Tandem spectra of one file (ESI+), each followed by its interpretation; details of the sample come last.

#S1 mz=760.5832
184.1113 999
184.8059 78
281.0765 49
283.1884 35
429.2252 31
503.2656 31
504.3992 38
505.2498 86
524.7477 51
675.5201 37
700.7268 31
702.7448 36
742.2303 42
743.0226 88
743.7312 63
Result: Likely the lipid PC 34:1 (C42H82NO8P, [M+H]+). It comes off at 86.4 min.
Fragment ions: 184.1113 C13H14N+

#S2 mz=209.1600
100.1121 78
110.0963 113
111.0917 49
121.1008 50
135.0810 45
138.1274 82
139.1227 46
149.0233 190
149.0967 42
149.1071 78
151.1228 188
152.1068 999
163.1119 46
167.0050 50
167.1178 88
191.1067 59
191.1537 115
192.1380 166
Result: No confident match or formula. It comes off at 86.1 min.

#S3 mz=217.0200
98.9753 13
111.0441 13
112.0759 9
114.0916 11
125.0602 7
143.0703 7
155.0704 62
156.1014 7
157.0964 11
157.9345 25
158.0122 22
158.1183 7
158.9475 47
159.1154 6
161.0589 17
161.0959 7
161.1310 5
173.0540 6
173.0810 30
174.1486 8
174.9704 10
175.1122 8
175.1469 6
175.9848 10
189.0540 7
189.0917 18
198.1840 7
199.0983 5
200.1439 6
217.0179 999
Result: No annotation. It comes off at 86.1 min.

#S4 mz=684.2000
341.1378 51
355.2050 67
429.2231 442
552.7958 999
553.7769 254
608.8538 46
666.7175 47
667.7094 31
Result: Likely siloxane background ion. This scan alone may not settle the call. It comes off at 86.5 min.

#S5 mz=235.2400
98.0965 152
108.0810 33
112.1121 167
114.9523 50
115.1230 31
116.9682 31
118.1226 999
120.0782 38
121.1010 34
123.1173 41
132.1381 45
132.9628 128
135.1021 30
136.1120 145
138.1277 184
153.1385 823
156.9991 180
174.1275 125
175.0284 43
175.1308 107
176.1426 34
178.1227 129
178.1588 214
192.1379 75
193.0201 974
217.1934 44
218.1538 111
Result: The ion at 118.1226 would be the monomer if this is a proton-bound dimer. It comes off at 86.0 min.

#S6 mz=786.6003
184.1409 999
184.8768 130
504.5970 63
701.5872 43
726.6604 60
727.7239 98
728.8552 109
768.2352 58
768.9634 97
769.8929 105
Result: Ion formula probably C44H85NO8P+. Some main peaks are unassigned, so the spectrum may be mixed. It comes off at 86.5 min.

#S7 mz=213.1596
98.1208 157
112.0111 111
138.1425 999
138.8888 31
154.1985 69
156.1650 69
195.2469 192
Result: Composition C11H21N2O2+; not identified further. This scan alone may not settle the call. Some main peaks are unassigned, so the spectrum may be mixed. It comes off at 86.6 min.

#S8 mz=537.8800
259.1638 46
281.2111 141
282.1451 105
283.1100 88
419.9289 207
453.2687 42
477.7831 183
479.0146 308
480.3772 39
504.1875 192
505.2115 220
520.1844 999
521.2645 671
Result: Likely inorganic or metal-containing ion. This scan alone may not settle the call. It comes off at 85.9 min.

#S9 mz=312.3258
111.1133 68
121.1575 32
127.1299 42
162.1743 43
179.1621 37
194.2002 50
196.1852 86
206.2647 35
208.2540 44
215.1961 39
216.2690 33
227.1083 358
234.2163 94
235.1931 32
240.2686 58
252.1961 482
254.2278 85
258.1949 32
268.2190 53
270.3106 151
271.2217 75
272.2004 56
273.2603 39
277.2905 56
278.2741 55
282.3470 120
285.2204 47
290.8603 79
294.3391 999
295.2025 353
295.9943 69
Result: Ion formula probably C20H42NO+. Some main peaks are unassigned, so the spectrum may be mixed. It comes off at 86.8 min.

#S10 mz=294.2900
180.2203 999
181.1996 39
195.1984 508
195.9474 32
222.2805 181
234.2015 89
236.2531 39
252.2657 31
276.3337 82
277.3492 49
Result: Composition C18H36N3+; not identified further. This scan alone may not settle the call. Some main peaks are unassigned, so the spectrum may be mixed. It comes off at 86.7 min.

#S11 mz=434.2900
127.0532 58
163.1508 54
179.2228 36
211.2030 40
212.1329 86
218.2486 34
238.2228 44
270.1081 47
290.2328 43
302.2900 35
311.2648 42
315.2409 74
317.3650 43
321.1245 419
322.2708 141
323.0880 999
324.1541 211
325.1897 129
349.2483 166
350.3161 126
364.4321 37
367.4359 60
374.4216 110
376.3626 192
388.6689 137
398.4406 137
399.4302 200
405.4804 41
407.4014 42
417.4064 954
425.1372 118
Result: Ion formula probably C25H40NO5+. Some main peaks are unassigned, so the spectrum may be mixed. It comes off at 86.2 min.

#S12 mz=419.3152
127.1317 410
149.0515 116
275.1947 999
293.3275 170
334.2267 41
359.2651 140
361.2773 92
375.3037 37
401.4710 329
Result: Ion formula probably C26H43O4+. This scan alone may not settle the call. Some main peaks are unassigned, so the spectrum may be mixed. It comes off at 86.0 min.

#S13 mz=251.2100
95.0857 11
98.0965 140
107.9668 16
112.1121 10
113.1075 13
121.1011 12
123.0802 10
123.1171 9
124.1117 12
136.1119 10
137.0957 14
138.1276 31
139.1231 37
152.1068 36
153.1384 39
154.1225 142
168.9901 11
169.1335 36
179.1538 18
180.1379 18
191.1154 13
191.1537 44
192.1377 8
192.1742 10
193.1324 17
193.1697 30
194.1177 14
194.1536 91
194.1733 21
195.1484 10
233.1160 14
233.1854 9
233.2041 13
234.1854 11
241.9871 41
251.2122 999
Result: Candidate ion formulas, none certain: C15H27N2O+ 0.63. Top candidate: [M+H]+ of C15H26N2O. Under C15H27N2O+: fragments: 234.1854 C15H24NO+, 195.1484 C11H19N2O+, 194.1536 C12H20NO+, 193.1697 C12H21N2+, 193.1324 C11H17N2O+, 192.1742 C13H22N+, 192.1377 C12H18NO+, 191.1537 C12H19N2+, 180.1379 C11H18NO+, 179.1538 C11H19N2+, 169.1335 C9H17N2O+, 154.1225 C9H16NO+, 153.1384 C9H17N2+, 152.1068 C9H14NO+, 139.1231 C8H15N2+, 138.1276 C9H16N+, 137.0957 C9H13O+, 136.1119 C9H14N+, 124.1117 C8H14N+, 123.1171 C9H15+, 123.0802 C8H11O+, 121.1011 C9H13+, 113.1075 C6H13N2+, 112.1121 C7H14N+, 98.0965 C6H12N+, 95.0857 C7H11+. It comes off at 85.8 min.

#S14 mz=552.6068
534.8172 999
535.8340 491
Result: Ion formula probably C37H78NO+. This scan alone may not settle the call. It comes off at 86.7 min.

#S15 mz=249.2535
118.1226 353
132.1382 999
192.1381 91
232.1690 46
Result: Fragments with one fitting formula: 132.1382 C7H18NO+, 118.1226 C6H16NO+. It comes off at 86.2 min.

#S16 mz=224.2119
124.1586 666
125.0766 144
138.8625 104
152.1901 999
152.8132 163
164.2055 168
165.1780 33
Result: Composition C13H26N3+; not identified further. This scan alone may not settle the call. Some main peaks are unassigned, so the spectrum may be mixed. It comes off at 86.4 min.

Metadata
Source: Homo sapiens
Acquired on: LTQ Orbitrap Velos
This injection: time: 24 h; material: primary human airway epithelial cells; treatment: icMERS-CoV infection; method: lipidomics LC-MS/MS positive mode, HSS T3 column, LTQ Orbitrap Velos
Study: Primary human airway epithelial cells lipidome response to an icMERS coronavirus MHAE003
